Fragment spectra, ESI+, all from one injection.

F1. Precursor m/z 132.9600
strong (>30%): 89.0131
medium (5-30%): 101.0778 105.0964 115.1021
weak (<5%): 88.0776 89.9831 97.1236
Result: Likely inorganic or metal-containing ion. A better scan would help confirm this. (p = 0.78). RT 0.6 min.

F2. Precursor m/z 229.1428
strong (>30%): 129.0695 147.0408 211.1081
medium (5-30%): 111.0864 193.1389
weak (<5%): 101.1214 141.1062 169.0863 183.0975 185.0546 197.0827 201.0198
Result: Ion formula probably C12H21O4+. A better scan would help confirm this. Much of the strong signal is not assigned to this ion. RT 0.6 min.

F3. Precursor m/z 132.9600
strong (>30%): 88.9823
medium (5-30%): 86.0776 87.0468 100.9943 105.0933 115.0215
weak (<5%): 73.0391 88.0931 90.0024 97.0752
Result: Likely inorganic or metal-containing ion. A better scan would help confirm this. (p = 0.78). RT 0.6 min.

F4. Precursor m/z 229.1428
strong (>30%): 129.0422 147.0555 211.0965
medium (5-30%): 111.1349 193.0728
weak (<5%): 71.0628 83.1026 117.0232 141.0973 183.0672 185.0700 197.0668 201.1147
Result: Composition C12H21O4+; not identified further. A better scan would help confirm this. Much of the strong signal is not assigned to this ion. RT 0.6 min.

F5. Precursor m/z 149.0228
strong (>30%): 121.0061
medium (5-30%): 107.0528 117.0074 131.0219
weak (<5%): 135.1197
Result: Ion formula probably C8H5O3+. A better scan would help confirm this. Much of the strong signal is not assigned to this ion. RT 0.6 min.

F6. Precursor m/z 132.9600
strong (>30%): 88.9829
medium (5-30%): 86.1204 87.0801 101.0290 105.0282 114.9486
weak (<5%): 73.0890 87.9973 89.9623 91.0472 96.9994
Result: Likely inorganic or metal-containing ion. A better scan would help confirm this. (p = 0.78). RT 0.6 min.

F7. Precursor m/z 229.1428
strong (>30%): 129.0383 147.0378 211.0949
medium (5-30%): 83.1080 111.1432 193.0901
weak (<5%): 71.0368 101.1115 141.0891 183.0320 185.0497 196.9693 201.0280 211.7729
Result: Ion formula probably C12H21O4+. A better scan would help confirm this. Much of the strong signal is not assigned to this ion. RT 0.6 min.

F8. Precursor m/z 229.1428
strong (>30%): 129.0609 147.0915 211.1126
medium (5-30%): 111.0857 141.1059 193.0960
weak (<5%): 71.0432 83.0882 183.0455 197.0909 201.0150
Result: Ion formula probably C12H21O4+. A better scan would help confirm this. Much of the strong signal is not assigned to this ion. RT 0.7 min.

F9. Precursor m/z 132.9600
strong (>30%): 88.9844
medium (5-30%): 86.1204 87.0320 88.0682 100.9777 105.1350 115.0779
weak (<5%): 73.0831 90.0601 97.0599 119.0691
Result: Likely inorganic or metal-containing ion. A better scan would help confirm this. (p = 0.78). RT 0.7 min.

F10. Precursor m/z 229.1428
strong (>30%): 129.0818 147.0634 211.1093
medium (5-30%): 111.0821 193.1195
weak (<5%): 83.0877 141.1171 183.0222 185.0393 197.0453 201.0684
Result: Ion formula probably C12H21O4+. A better scan would help confirm this. Much of the strong signal is not assigned to this ion. RT 0.7 min.

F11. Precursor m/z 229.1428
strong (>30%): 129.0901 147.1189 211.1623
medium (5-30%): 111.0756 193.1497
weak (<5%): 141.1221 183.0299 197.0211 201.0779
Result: Ion formula probably C12H21O4+. A better scan would help confirm this. Much of the strong signal is not assigned to this ion. RT 0.7 min.

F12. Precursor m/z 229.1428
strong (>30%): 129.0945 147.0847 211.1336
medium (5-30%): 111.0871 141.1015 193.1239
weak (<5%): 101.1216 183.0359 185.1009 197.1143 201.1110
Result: Precursor loses H2O to 211.1336. Fragments: 211.1336 C12H19O3+, 193.1239 C12H17O2+. Likely formula C12H20O4 ([M+H]+, ion C12H21O4+). (p = 0.71). RT 0.7 min.

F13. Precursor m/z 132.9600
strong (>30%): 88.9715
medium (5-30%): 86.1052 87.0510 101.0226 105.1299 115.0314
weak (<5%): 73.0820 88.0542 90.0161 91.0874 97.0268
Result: Likely inorganic or metal-containing ion. A better scan would help confirm this. (p = 0.78). RT 0.7 min.

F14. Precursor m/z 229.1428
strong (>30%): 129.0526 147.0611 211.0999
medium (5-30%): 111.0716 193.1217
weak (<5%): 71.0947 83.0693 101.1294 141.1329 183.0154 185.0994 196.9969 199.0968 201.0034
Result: Ion formula probably C12H21O4+. A better scan would help confirm this. Much of the strong signal is not assigned to this ion. RT 0.7 min.

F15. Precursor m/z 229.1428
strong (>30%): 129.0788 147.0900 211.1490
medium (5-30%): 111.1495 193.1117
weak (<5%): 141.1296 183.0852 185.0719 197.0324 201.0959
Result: Composition C12H21O4+; not identified further. A better scan would help confirm this. Much of the strong signal is not assigned to this ion. RT 0.8 min.

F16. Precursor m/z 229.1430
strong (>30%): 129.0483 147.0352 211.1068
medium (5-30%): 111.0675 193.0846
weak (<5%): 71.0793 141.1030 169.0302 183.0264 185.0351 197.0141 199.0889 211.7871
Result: Ion formula probably C12H21O4+. A better scan would help confirm this. Much of the strong signal is not assigned to this ion. RT 0.8 min.

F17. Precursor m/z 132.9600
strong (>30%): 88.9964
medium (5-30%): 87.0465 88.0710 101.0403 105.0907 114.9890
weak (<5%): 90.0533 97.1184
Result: Likely inorganic or metal-containing ion. A better scan would help confirm this. (p = 0.78). RT 0.8 min.

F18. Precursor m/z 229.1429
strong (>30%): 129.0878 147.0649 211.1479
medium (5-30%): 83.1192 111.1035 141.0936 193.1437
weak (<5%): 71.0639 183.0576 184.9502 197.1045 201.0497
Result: Composition C12H21O4+; not identified further. A better scan would help confirm this. Much of the strong signal is not assigned to this ion. RT 0.8 min.

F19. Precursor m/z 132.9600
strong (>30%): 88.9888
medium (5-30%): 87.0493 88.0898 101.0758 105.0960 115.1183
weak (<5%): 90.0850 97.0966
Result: Likely inorganic or metal-containing ion. A better scan would help confirm this. (p = 0.78). RT 0.8 min.

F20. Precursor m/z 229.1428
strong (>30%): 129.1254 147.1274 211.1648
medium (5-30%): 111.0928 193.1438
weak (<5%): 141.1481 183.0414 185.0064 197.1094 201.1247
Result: Ion formula probably C12H21O4+. A better scan would help confirm this. Much of the strong signal is not assigned to this ion. RT 0.8 min.

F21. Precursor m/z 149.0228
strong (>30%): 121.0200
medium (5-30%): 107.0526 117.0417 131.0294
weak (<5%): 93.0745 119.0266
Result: Ion formula probably C8H5O3+. A better scan would help confirm this. Much of the strong signal is not assigned to this ion. RT 0.8 min.

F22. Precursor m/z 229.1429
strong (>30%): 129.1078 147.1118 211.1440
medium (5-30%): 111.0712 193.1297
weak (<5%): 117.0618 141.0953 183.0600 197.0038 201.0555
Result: Ion formula probably C12H21O4+. A better scan would help confirm this. Much of the strong signal is not assigned to this ion. RT 0.8 min.

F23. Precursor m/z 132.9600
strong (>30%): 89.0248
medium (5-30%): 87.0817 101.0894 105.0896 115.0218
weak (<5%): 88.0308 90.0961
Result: Likely inorganic or metal-containing ion. A better scan would help confirm this. (p = 0.78). RT 0.8 min.

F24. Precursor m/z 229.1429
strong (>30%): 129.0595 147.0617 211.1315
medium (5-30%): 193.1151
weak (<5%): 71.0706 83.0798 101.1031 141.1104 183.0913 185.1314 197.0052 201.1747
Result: Precursor loses H2O to 211.1315. Ion formula probably C12H21O4+. A better scan would help confirm this. (p = 0.85). RT 0.8 min.

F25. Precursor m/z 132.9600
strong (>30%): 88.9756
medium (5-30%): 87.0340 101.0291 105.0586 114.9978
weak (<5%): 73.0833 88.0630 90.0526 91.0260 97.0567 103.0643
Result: Likely inorganic or metal-containing ion. A better scan would help confirm this. (p = 0.78). RT 0.9 min.

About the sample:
Organism or sample type: Homo sapiens
Instrument: LTQ Orbitrap Velos (Thermo Scientific)
Material: maternal plasma
Study: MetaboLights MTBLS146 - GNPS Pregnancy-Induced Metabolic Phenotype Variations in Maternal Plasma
Keywords: Homo sapiens
